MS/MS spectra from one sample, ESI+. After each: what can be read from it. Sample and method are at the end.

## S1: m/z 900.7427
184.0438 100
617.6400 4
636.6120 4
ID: Best ion formula, uncertain: C52H103NO8P+. Retention time: 1558 s.

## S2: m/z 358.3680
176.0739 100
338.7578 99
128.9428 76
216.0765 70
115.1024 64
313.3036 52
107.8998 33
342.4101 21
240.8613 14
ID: Best ion formula, uncertain: C22H48NO2+. Retention time: 1561 s.

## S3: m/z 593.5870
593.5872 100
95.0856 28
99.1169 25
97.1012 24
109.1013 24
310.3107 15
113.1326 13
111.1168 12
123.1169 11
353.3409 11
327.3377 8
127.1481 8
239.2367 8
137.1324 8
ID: Ranked ion formulas (unconfirmed): C39H77O3+ 0.86. Top candidate: [M+H]+ of C39H76O3. Assuming C39H77O3+: fragments: 353.3409 C23H45O2+, 239.2367 C16H31O+, 137.1324 C10H17+, 127.1481 C9H19+, 123.1169 C9H15+, 113.1326 C8H17+, 111.1168 C8H15+, 109.1013 C8H13+, 99.1169 C7H15+, 97.1012 C7H13+, 95.0856 C7H11+. Retention time: 1561 s.

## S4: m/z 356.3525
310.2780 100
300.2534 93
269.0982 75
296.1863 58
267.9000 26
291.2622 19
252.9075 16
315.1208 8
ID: Best ion formula, uncertain: C22H46NO2+. Some main peaks are unassigned, so the spectrum may be mixed. Retention time: 1562 s.

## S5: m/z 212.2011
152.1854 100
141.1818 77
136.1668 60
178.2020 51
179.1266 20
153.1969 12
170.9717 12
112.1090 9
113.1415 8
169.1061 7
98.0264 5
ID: Best ion formula, uncertain: C13H26NO+. Some main peaks are unassigned, so the spectrum may be mixed. Retention time: 1564 s.

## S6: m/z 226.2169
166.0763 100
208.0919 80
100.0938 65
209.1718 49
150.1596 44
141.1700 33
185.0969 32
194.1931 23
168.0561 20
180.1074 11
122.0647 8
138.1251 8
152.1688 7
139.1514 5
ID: Best ion formula, uncertain: C14H28NO+. This scan alone may not settle the call. Some main peaks are unassigned, so the spectrum may be mixed. Retention time: 1565 s.

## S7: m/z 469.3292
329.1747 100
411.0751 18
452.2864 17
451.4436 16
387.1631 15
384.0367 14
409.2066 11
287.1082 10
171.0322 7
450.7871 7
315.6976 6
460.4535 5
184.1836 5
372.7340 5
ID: Best ion formula, uncertain: C28H46NaO4+. Retention time: 1566 s.

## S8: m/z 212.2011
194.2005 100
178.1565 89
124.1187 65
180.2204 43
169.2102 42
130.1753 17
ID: Best ion formula, uncertain: C13H26NO+. Some main peaks are unassigned, so the spectrum may be mixed. Retention time: 1573 s.

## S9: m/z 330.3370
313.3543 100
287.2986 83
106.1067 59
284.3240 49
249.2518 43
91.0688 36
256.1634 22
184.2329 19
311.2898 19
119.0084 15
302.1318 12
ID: C20H44NO2+; most likely C20H40O2 as [M+NH4]+. No structure assigned. Some main peaks are unassigned, so the spectrum may be mixed. Retention time: 1579 s.

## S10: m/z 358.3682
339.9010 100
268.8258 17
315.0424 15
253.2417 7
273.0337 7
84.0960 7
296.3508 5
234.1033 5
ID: Best ion formula, uncertain: C22H48NO2+. Retention time: 1579 s.

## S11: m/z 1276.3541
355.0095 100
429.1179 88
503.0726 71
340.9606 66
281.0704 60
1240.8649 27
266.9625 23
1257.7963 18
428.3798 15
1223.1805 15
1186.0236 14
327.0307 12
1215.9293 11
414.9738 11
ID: Reads as siloxane background ion. This scan alone may not settle the call. Retention time: 1580 s.

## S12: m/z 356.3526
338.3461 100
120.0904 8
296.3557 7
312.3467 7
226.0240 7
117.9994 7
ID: Best ion formula, uncertain: C22H46NO2+. Retention time: 1581 s.

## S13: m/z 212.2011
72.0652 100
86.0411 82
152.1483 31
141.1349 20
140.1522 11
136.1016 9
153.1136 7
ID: Best ion formula, uncertain: C13H26NO+. Some main peaks are unassigned, so the spectrum may be mixed. Retention time: 1582 s.

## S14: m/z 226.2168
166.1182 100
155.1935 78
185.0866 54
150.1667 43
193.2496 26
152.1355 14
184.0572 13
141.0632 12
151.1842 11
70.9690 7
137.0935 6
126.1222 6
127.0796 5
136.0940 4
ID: Best ion formula, uncertain: C14H28NO+. This scan alone may not settle the call. Some main peaks are unassigned, so the spectrum may be mixed. Retention time: 1584 s.

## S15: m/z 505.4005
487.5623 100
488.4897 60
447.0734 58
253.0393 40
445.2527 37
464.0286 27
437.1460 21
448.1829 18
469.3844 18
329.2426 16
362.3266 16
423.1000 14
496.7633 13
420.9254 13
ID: Best ion formula, uncertain: C30H53N2O4+. This scan alone may not settle the call. Some main peaks are unassigned, so the spectrum may be mixed. Retention time: 1584 s.

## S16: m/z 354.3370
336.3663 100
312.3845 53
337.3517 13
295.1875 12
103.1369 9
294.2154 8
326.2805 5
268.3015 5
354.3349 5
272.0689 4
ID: Best ion formula, uncertain: C22H44NO2+. This scan alone may not settle the call. Some main peaks are unassigned, so the spectrum may be mixed. Retention time: 1586 s.

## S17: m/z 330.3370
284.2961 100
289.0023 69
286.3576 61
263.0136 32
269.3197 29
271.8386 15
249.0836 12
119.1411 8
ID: C20H44NO2+; most likely C20H43NO2 as [M+H]+. No structure assigned. Some main peaks are unassigned, so the spectrum may be mixed. Retention time: 1588 s.

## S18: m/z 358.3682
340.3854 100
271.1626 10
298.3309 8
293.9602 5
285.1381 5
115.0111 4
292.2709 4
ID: Best ion formula, uncertain: C22H48NO2+. Retention time: 1588 s.

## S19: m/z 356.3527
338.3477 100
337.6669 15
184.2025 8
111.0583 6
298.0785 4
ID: Best ion formula, uncertain: C22H46NO2+. Some main peaks are unassigned, so the spectrum may be mixed. Retention time: 1590 s.

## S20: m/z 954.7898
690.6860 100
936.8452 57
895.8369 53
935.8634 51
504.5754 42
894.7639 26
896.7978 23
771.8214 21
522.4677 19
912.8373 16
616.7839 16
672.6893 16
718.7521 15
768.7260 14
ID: Best ion formula, uncertain: C56H109NO8P+. Another ion of the same compound would help confirm this. Retention time: 1591 s.

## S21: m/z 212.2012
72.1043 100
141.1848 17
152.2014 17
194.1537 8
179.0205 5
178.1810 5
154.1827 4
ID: Best ion formula, uncertain: C13H26NO+. This scan alone may not settle the call. Some main peaks are unassigned, so the spectrum may be mixed. Retention time: 1591 s.

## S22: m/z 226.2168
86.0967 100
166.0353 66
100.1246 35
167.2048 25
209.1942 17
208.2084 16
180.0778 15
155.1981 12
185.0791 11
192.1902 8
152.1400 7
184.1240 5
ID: Ion formula C14H28NO+; adduct and structure open. Retention time: 1593 s.

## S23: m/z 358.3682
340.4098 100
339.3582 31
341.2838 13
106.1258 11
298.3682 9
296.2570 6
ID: Best ion formula, uncertain: C22H48NO2+. Retention time: 1597 s.

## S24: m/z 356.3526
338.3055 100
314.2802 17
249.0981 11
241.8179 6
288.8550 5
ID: Ion formula C22H46NO2+; adduct and structure open. Some main peaks are unassigned, so the spectrum may be mixed. Retention time: 1599 s.

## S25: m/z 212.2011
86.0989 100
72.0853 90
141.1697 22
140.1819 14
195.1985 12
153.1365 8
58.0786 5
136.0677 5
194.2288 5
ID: Best ion formula, uncertain: C13H26NO+. Some main peaks are unassigned, so the spectrum may be mixed. Retention time: 1600 s.

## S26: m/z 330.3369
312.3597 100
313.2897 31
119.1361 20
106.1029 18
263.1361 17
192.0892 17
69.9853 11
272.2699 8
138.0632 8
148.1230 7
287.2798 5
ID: Best ion formula, uncertain: C20H44NO2+. Some main peaks are unassigned, so the spectrum may be mixed. Retention time: 1606 s.

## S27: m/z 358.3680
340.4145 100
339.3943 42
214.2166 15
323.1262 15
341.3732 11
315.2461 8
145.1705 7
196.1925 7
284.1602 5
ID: Best ion formula, uncertain: C22H48NO2+. Some main peaks are unassigned, so the spectrum may be mixed. Retention time: 1606 s.

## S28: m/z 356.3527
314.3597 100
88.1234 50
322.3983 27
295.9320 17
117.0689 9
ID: Ion formula C22H46NO2+; adduct and structure open. Retention time: 1608 s.

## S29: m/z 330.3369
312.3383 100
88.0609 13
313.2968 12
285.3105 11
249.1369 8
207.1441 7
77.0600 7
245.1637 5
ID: Ion formula C20H44NO2+; adduct and structure open. Some main peaks are unassigned, so the spectrum may be mixed. Retention time: 1614 s.

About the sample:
Organism: Homo sapiens
Instrument: LTQ Orbitrap Velos
Sample: material: cells; treatment: viral protein orf10 plasmid; strain: HEK293T; time: 48 h
Study: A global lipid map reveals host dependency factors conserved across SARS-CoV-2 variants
